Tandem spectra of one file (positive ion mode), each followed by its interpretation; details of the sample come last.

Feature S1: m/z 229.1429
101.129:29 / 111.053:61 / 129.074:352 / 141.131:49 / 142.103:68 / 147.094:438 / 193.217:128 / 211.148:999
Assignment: Ion formula probably C12H21O4+. A better scan would help confirm this. Some main peaks are unassigned, so the spectrum may be mixed. RT 4.9 min.

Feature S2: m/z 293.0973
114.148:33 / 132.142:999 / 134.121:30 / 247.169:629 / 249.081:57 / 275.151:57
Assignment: Ion formula probably C10H17N2O8+. This ion alone may not settle the call. Some main peaks are unassigned, so the spectrum may be mixed. RT 4.8 min.

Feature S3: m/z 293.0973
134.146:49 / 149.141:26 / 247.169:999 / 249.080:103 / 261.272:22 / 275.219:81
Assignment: Ion formula probably C10H17N2O8+. This ion alone may not settle the call. Some main peaks are unassigned, so the spectrum may be mixed. RT 4.8 min.

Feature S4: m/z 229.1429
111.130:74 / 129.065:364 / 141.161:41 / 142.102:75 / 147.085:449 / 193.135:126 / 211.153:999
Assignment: Ion formula probably C12H21O4+. A better scan would help confirm this. Some main peaks are unassigned, so the spectrum may be mixed. RT 4.9 min.

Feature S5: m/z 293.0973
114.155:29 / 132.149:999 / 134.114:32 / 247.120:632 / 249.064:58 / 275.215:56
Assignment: Ion formula probably C10H17N2O8+. This ion alone may not settle the call. Some main peaks are unassigned, so the spectrum may be mixed. RT 4.9 min.

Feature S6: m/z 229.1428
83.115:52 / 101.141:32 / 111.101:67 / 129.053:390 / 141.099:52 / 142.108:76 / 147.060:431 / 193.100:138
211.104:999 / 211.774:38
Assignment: The ion is C12H21O4+. A better scan would help confirm this. Some main peaks are unassigned, so the spectrum may be mixed. RT 4.9 min.

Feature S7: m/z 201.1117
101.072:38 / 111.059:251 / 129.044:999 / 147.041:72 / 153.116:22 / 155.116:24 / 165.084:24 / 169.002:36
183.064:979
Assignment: Ion formula probably C10H17O4+. A better scan would help confirm this. Some main peaks are unassigned, so the spectrum may be mixed. RT 5.0 min.

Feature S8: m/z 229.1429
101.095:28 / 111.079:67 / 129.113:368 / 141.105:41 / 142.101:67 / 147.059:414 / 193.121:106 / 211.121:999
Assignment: The ion is C12H21O4+. A better scan would help confirm this. Some main peaks are unassigned, so the spectrum may be mixed. RT 4.9 min.

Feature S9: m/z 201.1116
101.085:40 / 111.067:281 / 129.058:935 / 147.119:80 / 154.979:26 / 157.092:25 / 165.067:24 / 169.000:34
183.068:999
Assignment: Ion formula probably C10H17O4+. A better scan would help confirm this. Some main peaks are unassigned, so the spectrum may be mixed. RT 4.9 min.

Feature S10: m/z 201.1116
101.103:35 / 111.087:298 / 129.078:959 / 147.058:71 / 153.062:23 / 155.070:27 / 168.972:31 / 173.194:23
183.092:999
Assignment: Ion formula probably C10H17O4+. A better scan would help confirm this. Some main peaks are unassigned, so the spectrum may be mixed. RT 4.9 min.

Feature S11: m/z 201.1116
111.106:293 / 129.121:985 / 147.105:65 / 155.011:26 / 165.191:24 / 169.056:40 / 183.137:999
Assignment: Ion formula probably C10H17O4+. A better scan would help confirm this. Some main peaks are unassigned, so the spectrum may be mixed. RT 4.9 min.

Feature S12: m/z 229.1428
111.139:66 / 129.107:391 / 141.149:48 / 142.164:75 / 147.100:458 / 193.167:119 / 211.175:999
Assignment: Ion formula probably C12H21O4+. A better scan would help confirm this. Some main peaks are unassigned, so the spectrum may be mixed. RT 4.9 min.

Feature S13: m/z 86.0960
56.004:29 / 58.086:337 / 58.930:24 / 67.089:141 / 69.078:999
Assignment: Ion formula probably C5H12N+. A better scan would help confirm this. Some main peaks are unassigned, so the spectrum may be mixed. RT 4.8 min.

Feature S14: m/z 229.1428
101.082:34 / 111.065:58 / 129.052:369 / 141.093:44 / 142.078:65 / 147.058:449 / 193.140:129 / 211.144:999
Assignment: Ion formula probably C12H21O4+. A better scan would help confirm this. Some main peaks are unassigned, so the spectrum may be mixed. RT 4.8 min.

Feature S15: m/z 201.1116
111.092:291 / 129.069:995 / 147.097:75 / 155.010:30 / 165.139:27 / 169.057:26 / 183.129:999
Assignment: Ion formula probably C10H17O4+. A better scan would help confirm this. Some main peaks are unassigned, so the spectrum may be mixed. RT 4.8 min.

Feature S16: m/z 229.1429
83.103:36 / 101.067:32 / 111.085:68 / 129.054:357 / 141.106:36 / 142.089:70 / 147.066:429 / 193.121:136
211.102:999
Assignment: Ion formula probably C12H21O4+. A better scan would help confirm this. Some main peaks are unassigned, so the spectrum may be mixed. RT 4.8 min.

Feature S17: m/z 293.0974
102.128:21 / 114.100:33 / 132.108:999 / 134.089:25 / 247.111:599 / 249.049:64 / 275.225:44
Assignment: Ion formula probably C10H17N2O8+. This ion alone may not settle the call. Some main peaks are unassigned, so the spectrum may be mixed. RT 4.9 min.

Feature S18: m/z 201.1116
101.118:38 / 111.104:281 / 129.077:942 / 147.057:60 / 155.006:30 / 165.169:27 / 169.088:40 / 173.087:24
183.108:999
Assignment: Ion formula probably C10H17O4+. A better scan would help confirm this. Some main peaks are unassigned, so the spectrum may be mixed. RT 4.9 min.

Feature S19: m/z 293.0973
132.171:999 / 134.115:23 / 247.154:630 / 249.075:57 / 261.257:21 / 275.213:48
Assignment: Ion formula probably C10H17N2O8+. This ion alone may not settle the call. Some main peaks are unassigned, so the spectrum may be mixed. RT 4.9 min.

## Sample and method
Organism: Homo sapiens
Acquired on: LTQ Orbitrap Velos (Thermo Scientific)
Study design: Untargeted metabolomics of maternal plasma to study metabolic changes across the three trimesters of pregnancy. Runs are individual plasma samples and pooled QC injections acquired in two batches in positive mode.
Material: maternal plasma
Study: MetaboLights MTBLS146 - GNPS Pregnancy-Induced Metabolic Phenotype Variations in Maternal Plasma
